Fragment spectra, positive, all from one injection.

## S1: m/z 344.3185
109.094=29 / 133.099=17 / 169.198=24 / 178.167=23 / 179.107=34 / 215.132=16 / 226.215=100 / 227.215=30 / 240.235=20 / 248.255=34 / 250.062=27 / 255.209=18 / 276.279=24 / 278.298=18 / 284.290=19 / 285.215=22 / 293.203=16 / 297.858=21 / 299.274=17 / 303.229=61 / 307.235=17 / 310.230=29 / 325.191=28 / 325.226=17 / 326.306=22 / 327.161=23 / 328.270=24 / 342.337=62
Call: Tentatively the lipid Cer 20:0;O2 (C20H41NO3, [M+H]+). Much of the strong signal is not assigned to this ion. It comes off at 327 s.

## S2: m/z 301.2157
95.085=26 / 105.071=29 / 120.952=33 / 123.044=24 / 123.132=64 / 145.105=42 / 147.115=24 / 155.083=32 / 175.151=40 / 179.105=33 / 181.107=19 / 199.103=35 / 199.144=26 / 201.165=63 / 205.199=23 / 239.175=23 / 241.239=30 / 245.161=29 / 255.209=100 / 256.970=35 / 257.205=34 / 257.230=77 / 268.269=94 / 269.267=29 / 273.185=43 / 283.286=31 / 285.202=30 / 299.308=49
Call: Precursor loses C2H4 to 273.185, CH2O2 to 255.209. No confident formula. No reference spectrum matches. It comes off at 317 s.

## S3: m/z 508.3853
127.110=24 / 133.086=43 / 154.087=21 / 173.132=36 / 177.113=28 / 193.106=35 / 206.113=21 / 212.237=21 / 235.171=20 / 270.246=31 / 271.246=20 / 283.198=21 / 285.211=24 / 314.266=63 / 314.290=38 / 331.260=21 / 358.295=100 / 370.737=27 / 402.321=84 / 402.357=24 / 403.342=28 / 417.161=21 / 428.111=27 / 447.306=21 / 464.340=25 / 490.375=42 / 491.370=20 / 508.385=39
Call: Precursor loses H2O to 490.375. No confident formula. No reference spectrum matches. It comes off at 323 s.

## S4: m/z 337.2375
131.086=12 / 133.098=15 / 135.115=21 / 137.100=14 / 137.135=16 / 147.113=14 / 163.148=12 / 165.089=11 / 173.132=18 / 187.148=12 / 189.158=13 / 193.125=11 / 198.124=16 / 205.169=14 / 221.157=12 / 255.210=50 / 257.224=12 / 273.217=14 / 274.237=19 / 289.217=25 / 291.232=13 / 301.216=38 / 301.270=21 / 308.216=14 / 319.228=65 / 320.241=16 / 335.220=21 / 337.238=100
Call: Ion formula C20H33O4+; adduct and structure open. It comes off at 313 s.

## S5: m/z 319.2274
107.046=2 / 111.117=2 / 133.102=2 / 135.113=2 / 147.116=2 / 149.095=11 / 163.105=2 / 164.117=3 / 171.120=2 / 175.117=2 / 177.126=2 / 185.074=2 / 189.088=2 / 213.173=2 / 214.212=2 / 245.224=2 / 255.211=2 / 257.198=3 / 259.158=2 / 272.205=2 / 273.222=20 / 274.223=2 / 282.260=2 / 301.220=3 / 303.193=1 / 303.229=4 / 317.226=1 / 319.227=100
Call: Ion C20H31O3+, likely [M+H]+ of C20H30O3; structure open. It comes off at 317 s.
Ranked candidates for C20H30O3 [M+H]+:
  25% Isosteviol, CC12CCC3C(CCC4C(C)(C(=O)O)CCCC34C)(CC1=O)C2
  8% Steviol, C=C1CC23CCC4C(C)(C(=O)O)CCCC4(C)C2CCC1(O)C3
  67% not listed
Fragment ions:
  m/z 111.117 C8H15+
  m/z 133.102 C10H13+
  m/z 147.116 C11H15+
  m/z 149.095 C10H13O+
  m/z 177.126 C12H17O+
  m/z 245.224 C18H29+
  m/z 255.211 C19H27+
  m/z 273.222 C19H29O+
  m/z 303.193 C19H27O3+
  m/z 319.227 C20H31O3+ (precursor)

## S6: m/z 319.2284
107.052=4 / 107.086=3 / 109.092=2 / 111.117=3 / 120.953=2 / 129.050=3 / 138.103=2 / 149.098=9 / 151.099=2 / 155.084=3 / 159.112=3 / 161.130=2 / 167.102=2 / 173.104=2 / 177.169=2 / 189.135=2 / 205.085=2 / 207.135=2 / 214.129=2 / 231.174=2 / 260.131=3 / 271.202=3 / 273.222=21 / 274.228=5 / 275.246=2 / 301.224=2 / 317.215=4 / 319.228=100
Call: Ion C20H31O3+, likely [M+H]+ of C20H30O3; structure open. It comes off at 316 s.
Fragment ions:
  m/z 107.086 C8H11+
  m/z 111.117 C8H15+
  m/z 149.098 C10H13O+
  m/z 155.084 C12H11+
  m/z 205.085 C12H13O3+
  m/z 231.174 C16H23O+
  m/z 273.222 C19H29O+
  m/z 319.228 C20H31O3+ (precursor)

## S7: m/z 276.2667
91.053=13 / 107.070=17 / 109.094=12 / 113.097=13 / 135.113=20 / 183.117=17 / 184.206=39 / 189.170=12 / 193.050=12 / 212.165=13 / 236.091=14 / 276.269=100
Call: Best ion formula, uncertain: C19H34N+. This scan alone may not settle the call. It comes off at 312 s.

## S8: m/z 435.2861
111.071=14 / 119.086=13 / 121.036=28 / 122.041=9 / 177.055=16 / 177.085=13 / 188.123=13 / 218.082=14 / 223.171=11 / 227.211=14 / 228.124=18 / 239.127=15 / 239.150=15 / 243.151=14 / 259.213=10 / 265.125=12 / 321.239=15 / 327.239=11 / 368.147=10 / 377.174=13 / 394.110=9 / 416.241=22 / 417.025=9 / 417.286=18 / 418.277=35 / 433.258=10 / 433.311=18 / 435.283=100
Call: Best ion formula, uncertain: C27H40NaO3+. Another ion of the same compound would help confirm this. Much of the strong signal is not assigned to this ion. It comes off at 319 s.

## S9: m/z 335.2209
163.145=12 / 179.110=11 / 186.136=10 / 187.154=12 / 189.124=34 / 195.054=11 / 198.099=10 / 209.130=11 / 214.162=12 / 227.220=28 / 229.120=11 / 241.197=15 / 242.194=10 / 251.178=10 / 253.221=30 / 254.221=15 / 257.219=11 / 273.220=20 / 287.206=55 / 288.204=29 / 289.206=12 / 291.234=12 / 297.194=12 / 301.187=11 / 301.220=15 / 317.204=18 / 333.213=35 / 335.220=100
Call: Best ion formula, uncertain: C20H31O4+. Much of the strong signal is not assigned to this ion. It comes off at 322 s.

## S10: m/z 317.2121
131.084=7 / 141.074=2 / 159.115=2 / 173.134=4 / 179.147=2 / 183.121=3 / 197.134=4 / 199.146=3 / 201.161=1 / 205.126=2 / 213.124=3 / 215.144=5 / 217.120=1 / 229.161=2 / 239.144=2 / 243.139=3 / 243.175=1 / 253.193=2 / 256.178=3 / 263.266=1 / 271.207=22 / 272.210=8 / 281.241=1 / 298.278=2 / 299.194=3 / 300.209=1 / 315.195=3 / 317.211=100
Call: Ion C20H29O3+, likely [M+H]+ of C20H28O3; structure open. It comes off at 311 s.
Fragment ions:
  m/z 131.084 C10H11+
  m/z 159.115 C12H15+
  m/z 173.134 C13H17+
  m/z 197.134 C15H17+
  m/z 199.146 C15H19+
  m/z 215.144 C15H19O+
  m/z 217.120 C14H17O2+
  m/z 229.161 C16H21O+
  m/z 239.144 C17H19O+
  m/z 243.139 C16H19O2+
  m/z 243.175 C17H23O+
  m/z 253.193 C19H25+
  m/z 271.207 C19H27O+
  m/z 317.211 C20H29O3+ (precursor)

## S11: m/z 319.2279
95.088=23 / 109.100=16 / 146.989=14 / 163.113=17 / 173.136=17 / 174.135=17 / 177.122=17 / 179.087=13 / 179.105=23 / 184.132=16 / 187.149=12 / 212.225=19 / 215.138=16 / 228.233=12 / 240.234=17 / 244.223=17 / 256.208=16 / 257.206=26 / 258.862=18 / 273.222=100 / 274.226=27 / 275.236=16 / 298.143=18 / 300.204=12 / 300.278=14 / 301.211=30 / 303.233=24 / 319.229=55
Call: Best ion formula, uncertain: C20H31O3+. Much of the strong signal is not assigned to this ion. It comes off at 320 s.

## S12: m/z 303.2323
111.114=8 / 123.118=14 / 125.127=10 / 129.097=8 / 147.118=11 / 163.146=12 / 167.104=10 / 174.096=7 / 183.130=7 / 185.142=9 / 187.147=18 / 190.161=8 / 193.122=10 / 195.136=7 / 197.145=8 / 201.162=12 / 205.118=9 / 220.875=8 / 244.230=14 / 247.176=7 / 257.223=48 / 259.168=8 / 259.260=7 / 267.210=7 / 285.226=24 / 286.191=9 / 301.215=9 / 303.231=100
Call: Ion formula C20H31O2+; adduct and structure open. It comes off at 320 s.

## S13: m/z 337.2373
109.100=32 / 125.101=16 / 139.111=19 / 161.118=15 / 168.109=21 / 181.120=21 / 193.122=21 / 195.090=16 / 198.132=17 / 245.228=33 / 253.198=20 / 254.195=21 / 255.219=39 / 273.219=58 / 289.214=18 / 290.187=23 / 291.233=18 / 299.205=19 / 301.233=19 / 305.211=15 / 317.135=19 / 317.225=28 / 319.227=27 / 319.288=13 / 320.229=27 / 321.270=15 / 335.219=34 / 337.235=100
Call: Ion formula C20H33O4+; adduct and structure open. It comes off at 315 s.

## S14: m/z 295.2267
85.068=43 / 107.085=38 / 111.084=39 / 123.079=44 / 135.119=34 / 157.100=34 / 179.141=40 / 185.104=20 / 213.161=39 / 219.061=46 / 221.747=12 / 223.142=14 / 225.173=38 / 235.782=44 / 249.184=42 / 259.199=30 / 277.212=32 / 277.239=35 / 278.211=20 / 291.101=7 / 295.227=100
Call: Best ion formula, uncertain: C18H31O3+. It comes off at 322 s.

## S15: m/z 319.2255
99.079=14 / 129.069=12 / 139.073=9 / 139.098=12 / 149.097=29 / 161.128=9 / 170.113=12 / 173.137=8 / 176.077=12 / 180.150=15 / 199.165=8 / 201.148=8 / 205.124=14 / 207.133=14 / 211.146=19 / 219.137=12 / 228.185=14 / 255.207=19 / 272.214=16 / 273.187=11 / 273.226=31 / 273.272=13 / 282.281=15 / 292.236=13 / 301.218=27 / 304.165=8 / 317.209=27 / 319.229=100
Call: Ion C20H31O3+, likely [M+H]+ of C20H30O3; structure open. It comes off at 318 s.

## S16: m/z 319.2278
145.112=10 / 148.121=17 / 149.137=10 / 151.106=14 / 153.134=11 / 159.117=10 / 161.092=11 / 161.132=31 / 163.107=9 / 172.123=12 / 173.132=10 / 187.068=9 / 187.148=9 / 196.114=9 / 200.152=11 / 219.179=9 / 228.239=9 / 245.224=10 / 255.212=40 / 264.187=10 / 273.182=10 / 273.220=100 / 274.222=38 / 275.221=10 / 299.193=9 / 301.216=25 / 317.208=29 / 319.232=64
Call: Precursor loses H2O to 301.216, CH2O2 to 273.220, CH2O2 + H2O to 255.212. No confident formula. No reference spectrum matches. It comes off at 322 s.

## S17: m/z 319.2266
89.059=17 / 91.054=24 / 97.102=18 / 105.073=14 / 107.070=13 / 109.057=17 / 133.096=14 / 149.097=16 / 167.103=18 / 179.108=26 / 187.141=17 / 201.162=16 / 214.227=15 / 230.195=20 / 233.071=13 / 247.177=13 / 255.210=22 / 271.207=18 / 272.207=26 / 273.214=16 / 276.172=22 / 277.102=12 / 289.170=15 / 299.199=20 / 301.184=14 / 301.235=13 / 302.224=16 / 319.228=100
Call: Best ion formula, uncertain: C20H31O3+. It comes off at 326 s.

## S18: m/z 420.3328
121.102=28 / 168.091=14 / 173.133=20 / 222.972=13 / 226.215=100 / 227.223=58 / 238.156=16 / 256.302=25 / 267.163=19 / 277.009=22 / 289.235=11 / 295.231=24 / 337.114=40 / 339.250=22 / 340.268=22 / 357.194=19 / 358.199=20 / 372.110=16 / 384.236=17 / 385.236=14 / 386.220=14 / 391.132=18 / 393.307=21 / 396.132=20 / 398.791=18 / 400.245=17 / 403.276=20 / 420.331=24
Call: Best ion formula, uncertain: C22H46NO6+. This scan alone may not settle the call. It comes off at 327 s.

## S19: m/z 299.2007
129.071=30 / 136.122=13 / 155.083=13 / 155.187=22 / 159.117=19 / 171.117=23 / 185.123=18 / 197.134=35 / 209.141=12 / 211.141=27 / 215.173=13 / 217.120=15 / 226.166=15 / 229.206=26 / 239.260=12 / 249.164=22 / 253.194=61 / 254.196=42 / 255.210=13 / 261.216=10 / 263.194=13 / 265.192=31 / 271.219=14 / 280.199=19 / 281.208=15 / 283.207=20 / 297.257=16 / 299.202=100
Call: Best ion formula, uncertain: C20H27O2+. It comes off at 323 s.

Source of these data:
Species: Homo sapiens
Mass spectrometer: maXis
Preparation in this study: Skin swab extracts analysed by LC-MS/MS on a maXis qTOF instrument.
Material: skin swab extract
Project: skin swabs
Accession: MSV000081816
